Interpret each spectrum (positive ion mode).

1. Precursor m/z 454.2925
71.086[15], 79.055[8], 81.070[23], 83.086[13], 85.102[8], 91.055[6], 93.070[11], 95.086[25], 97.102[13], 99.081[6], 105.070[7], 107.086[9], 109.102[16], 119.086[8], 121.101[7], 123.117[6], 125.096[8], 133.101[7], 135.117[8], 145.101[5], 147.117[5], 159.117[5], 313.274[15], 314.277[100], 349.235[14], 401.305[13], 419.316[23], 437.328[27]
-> Tentative composition C21H45NO7P+. RT = 739 s

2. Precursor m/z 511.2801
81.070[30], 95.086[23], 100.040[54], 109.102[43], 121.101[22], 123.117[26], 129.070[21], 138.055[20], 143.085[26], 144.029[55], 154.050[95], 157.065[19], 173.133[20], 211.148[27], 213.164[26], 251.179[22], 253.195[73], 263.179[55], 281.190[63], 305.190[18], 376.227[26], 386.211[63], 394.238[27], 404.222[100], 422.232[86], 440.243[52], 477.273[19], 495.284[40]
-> Likely formula C29H38N2O6 ([M+H]+, ion C29H39N2O6+). RT = 740 s.
Annotated peaks: 440.243 C26H34NO5+ loss of C3H5NO; 422.232 C26H32NO4+ loss of C3H7NO2; 404.222 C26H30NO3+; 394.238 C25H32NO3+; 386.211 C26H28NO2+; 376.227 C25H30NO2+; 305.190 C22H25O+; 281.190 C20H25O+; 263.179 C20H23+; 253.195 C19H25+; 251.179 C19H23+; 213.164 C16H21+; 211.148 C16H19+; 173.133 C13H17+; 157.065 C11H9O+; 154.050 C7H8NO3+; 144.029 C5H6NO4+; 143.085 C11H11+; 138.055 C7H8NO2+; 129.070 C10H9+; 123.117 C9H15+; 121.101 C9H13+; 109.102 C8H13+; 100.040 C4H6NO2+; 95.086 C7H11+; 81.070 C6H9+

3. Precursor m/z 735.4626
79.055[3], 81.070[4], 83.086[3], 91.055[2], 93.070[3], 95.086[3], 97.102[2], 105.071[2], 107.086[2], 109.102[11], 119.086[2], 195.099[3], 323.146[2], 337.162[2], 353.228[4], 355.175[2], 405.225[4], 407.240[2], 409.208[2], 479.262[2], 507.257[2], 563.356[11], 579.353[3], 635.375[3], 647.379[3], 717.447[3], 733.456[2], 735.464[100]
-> Candidate ion formulas, none certain: C39H68NaO11+ (score 0.11, explains 95%). By mass alone: 119.086 C9H11+, 109.102 C8H13+, 107.086 C8H11+, 105.071 C8H9+, 97.102 C7H13+, 95.086 C7H11+, 93.070 C7H9+, 91.055 C7H7+, 83.086 C6H11+, 81.070 C6H9+, 79.055 C6H7+. Commonly read as 91.055 (benzyl or tropylium), though other structures fit. RT = 746 s

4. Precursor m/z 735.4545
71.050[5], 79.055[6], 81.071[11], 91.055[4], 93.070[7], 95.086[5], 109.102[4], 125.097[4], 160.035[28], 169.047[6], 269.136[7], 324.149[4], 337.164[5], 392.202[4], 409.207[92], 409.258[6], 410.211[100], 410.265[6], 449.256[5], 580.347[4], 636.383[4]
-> By mass alone: 93.070 C7H9+, 79.055 C6H7+. RT = 754 s

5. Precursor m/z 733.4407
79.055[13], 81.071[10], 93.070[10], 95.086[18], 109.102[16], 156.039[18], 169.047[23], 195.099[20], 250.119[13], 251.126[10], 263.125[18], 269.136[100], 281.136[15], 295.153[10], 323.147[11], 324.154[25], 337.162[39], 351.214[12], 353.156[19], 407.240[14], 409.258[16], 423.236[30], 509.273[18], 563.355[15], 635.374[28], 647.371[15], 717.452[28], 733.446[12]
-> By mass alone: 109.102 C8H13+, 95.086 C7H11+, 93.070 C7H9+, 79.055 C6H7+. RT = 763 s

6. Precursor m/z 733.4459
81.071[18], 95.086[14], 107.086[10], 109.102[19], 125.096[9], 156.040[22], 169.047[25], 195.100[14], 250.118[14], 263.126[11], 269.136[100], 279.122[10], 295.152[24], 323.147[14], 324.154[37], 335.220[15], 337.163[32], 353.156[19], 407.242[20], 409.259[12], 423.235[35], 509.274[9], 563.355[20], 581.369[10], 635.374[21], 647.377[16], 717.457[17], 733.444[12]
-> By mass alone: 125.096 C8H13O+, 109.102 C8H13+, 107.086 C8H11+, 95.086 C7H11+, 81.071 C6H9+. RT = 765 s

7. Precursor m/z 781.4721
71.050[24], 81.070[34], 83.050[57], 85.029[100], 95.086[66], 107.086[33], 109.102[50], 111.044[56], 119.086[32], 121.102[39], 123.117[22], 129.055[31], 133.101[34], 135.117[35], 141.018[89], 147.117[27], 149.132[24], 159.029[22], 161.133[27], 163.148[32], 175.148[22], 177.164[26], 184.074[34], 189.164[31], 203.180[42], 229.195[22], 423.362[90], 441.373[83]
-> By mass alone: 163.148 C12H19+, 161.133 C12H17+, 149.132 C11H17+, 147.117 C11H15+, 135.117 C10H15+, 133.101 C10H13+, 129.055 C6H9O3+, 123.117 C9H15+, 121.102 C9H13+, 119.086 C9H11+, 111.044 C6H7O2+, 109.102 C8H13+, 107.086 C8H11+, 95.086 C7H11+, 85.029 C4H5O2+, 83.050 C5H7O+, 81.070 C6H9+, 71.050 C4H7O+. RT = 765 s

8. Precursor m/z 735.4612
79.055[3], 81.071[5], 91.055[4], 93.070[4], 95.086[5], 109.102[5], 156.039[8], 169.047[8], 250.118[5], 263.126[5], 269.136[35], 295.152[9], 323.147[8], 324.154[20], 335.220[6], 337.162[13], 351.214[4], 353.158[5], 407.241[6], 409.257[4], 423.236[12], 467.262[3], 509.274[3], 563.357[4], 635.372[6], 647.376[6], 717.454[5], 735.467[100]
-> Neutral losses: H2O to 717.454. By mass alone: 109.102 C8H13+, 95.086 C7H11+, 93.070 C7H9+, 91.055 C7H7+, 81.071 C6H9+. RT = 766 s

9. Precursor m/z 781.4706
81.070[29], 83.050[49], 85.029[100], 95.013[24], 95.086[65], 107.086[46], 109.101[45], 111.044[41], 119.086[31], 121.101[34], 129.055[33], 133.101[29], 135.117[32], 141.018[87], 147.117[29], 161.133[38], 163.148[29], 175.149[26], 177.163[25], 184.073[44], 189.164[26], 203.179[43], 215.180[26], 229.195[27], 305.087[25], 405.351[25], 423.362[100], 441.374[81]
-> By mass alone: 163.148 C12H19+, 161.133 C12H17+, 147.117 C11H15+, 135.117 C10H15+, 133.101 C10H13+, 129.055 C6H9O3+, 121.101 C9H13+, 119.086 C9H11+, 111.044 C6H7O2+, 109.101 C8H13+, 107.086 C8H11+, 95.086 C7H11+, 95.013 C5H3O2+, 85.029 C4H5O2+, 83.050 C5H7O+, 81.070 C6H9+. RT = 768 s

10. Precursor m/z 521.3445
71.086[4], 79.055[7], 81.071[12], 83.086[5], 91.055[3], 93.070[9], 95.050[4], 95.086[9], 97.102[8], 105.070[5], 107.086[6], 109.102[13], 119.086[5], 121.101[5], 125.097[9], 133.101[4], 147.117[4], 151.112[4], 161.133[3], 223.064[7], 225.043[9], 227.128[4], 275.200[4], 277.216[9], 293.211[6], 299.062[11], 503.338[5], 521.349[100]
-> By mass alone: 161.133 C12H17+, 147.117 C11H15+, 133.101 C10H13+, 125.097 C8H13O+, 121.101 C9H13+, 119.086 C9H11+, 109.102 C8H13+, 107.086 C8H11+, 105.070 C8H9+, 97.102 C7H13+, 95.086 C7H11+, 95.050 C6H7O+, 93.070 C7H9+, 91.055 C7H7+, 83.086 C6H11+, 81.071 C6H9+, 79.055 C6H7+, 71.086 C5H11+. Commonly read as 91.055 (benzyl or tropylium), though other structures fit. RT = 770 s

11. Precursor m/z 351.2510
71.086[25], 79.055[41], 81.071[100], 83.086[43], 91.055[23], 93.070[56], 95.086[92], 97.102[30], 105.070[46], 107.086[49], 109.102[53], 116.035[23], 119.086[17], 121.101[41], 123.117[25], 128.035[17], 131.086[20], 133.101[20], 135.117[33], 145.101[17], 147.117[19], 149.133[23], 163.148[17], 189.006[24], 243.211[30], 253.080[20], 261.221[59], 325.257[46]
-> Tentatively the lipid FA 18:3 ester of lactic acid (C21H34O4, [M+H]+). RT = 771 s.
Annotated peaks: 261.221 C18H29O+ loss of C3H6O3; 243.211 C18H27+; 163.148 C12H19+; 149.133 C11H17+; 147.117 C11H15+; 145.101 C11H13+; 135.117 C10H15+; 133.101 C10H13+; 131.086 C10H11+; 123.117 C9H15+; 121.101 C9H13+; 119.086 C9H11+; 109.102 C8H13+; 107.086 C8H11+; 105.070 C8H9+; 97.102 C7H13+; 95.086 C7H11+; 93.070 C7H9+; 91.055 C7H7+; 83.086 C6H11+; 81.071 C6H9+; 79.055 C6H7+; 71.086 C5H11+

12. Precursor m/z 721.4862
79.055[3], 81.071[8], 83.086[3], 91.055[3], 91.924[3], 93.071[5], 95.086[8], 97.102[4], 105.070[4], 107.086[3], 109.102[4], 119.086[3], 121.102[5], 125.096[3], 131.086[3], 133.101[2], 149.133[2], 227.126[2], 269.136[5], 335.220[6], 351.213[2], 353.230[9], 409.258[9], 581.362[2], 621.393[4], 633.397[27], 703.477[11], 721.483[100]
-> Neutral losses: H2O to 703.477. By mass alone: 133.101 C10H13+, 131.086 C10H11+, 125.096 C8H13O+, 121.102 C9H13+, 119.086 C9H11+, 109.102 C8H13+, 107.086 C8H11+, 105.070 C8H9+, 97.102 C7H13+, 95.086 C7H11+, 93.071 C7H9+, 83.086 C6H11+, 79.055 C6H7+. RT = 777 s

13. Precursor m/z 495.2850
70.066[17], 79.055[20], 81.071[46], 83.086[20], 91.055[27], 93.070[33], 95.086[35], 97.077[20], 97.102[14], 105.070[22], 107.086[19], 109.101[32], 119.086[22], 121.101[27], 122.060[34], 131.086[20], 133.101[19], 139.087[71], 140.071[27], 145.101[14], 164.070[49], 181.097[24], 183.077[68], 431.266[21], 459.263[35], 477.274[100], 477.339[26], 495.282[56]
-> Likely formula C29H38N2O5 ([M+H]+, ion C29H39N2O5+). RT = 778 s.
Possible structures for C29H38N2O5 [M+H]+ (probability): CCC1C(C)CC2C3CC4=CCC(=O)c5c(O)[nH]c(c5O)CCCNC(=O)C=CCC4C3C3OC3C12 11%; other 89%
Annotated peaks: 495.282 C29H39N2O5+ (precursor); 459.263 C29H35N2O3+ loss of 2 H2O; 431.266 C25H37NO5+•; 183.077 C8H11N2O3+; 181.097 C9H13N2O2+; 164.070 C9H10NO2+; 145.101 C11H13+; 140.071 C7H10NO2+; 139.087 C7H11N2O+; 133.101 C10H13+; 131.086 C10H11+; 122.060 C7H8NO+; 121.101 C9H13+; 119.086 C9H11+; 109.101 C8H13+; 107.086 C8H11+; 105.070 C8H9+; 97.102 C7H13+; 97.077 C5H9N2+; 95.086 C7H11+; 93.070 C7H9+; 91.055 C7H7+; 83.086 C6H11+; 81.071 C6H9+; 79.055 C6H7+; 70.066 C4H8N+

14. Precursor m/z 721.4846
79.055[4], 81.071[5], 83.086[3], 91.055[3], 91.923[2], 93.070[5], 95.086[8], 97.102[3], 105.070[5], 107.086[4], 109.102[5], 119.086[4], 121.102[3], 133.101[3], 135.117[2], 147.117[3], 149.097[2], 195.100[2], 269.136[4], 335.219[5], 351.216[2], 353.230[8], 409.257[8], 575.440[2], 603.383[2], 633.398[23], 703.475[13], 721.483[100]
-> Candidate ion formulas, none certain: C36H69N2O12+ (score 0.68, explains 100%). Top candidate: [M+H]+ of C36H68N2O12. If C36H69N2O12+: assigned ions: 703.475 C36H67N2O11+, 633.398 C31H57N2O11+, 409.257 C18H37N2O8+, 353.230 C15H33N2O7+, 351.216 C20H31O5+, 335.219 C15H31N2O6+, 269.136 C9H21N2O7+, 149.097 C10H13O+, 147.117 C11H15+, 135.117 C10H15+, 133.101 C10H13+, 121.102 C9H13+, 119.086 C9H11+, 109.102 C8H13+, 107.086 C8H11+, 105.070 C8H9+, 97.102 C7H13+, 95.086 C7H11+, 93.070 C7H9+, 91.055 C7H7+, 83.086 C6H11+, 81.071 C6H9+, 79.055 C6H7+. Neutral losses: H2O to 703.475. RT = 778 s

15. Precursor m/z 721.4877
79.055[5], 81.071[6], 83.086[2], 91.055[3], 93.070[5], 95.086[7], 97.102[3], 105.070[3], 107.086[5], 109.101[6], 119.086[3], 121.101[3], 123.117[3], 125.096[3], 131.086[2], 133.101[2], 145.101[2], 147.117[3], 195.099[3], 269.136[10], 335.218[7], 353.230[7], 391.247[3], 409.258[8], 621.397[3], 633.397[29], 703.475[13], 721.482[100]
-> By mass alone: 147.117 C11H15+, 145.101 C11H13+, 133.101 C10H13+, 131.086 C10H11+, 125.096 C8H13O+, 123.117 C9H15+, 121.101 C9H13+, 119.086 C9H11+, 109.101 C8H13+, 107.086 C8H11+, 105.070 C8H9+, 97.102 C7H13+, 95.086 C7H11+, 93.070 C7H9+, 91.055 C7H7+, 83.086 C6H11+, 81.071 C6H9+, 79.055 C6H7+. RT = 780 s

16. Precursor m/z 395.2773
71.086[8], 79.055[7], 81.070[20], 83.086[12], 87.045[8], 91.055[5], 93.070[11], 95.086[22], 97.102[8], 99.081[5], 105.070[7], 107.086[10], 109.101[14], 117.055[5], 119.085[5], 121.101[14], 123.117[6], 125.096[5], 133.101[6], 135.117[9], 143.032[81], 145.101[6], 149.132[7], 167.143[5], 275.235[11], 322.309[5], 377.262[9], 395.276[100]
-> By mass alone: 145.101 C11H13+, 135.117 C10H15+, 133.101 C10H13+, 125.096 C8H13O+, 123.117 C9H15+, 121.101 C9H13+, 119.085 C9H11+, 117.055 C5H9O3+, 109.101 C8H13+, 107.086 C8H11+, 105.070 C8H9+, 99.081 C6H11O+, 97.102 C7H13+, 95.086 C7H11+, 93.070 C7H9+, 91.055 C7H7+, 87.045 C4H7O2+, 83.086 C6H11+, 81.070 C6H9+, 79.055 C6H7+. RT = 783 s

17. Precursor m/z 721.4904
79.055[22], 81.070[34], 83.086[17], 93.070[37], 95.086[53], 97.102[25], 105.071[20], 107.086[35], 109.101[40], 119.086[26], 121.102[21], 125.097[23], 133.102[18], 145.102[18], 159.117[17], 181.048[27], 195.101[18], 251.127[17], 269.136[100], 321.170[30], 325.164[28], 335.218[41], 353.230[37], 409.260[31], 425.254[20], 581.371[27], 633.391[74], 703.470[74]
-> By mass alone: 159.117 C12H15+, 145.102 C11H13+, 133.102 C10H13+, 125.097 C8H13O+, 121.102 C9H13+, 109.101 C8H13+, 107.086 C8H11+, 105.071 C8H9+, 95.086 C7H11+, 93.070 C7H9+, 81.070 C6H9+. RT = 784 s

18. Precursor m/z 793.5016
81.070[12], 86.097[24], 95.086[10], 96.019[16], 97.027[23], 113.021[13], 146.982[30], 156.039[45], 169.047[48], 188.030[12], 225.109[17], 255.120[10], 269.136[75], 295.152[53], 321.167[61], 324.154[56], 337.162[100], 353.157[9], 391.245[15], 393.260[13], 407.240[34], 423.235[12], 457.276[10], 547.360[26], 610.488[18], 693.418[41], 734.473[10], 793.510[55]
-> By mass alone: 95.086 C7H11+, 86.097 C5H12N+, 81.070 C6H9+. Commonly read as 86.097 (leucine or isoleucine immonium), though other structures fit. RT = 790 s

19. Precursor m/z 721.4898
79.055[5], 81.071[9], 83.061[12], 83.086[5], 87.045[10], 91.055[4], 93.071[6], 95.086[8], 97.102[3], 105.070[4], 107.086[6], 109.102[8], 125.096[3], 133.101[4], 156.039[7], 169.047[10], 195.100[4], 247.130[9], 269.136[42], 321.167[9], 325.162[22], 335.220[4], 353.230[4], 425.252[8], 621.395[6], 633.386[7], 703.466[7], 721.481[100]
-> By mass alone: 133.101 C10H13+, 125.096 C8H13O+, 109.102 C8H13+, 107.086 C8H11+, 105.070 C8H9+, 97.102 C7H13+, 95.086 C7H11+, 93.071 C7H9+, 91.055 C7H7+, 87.045 C4H7O2+, 83.086 C6H11+, 83.061 C4H7N2+, 81.071 C6H9+, 79.055 C6H7+. RT = 791 s

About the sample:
Sample origin: Streptomyces clavuligerus
MS platform: Q Exactive
Run details: genotype: nocE overexpression; extract: methanol
Title: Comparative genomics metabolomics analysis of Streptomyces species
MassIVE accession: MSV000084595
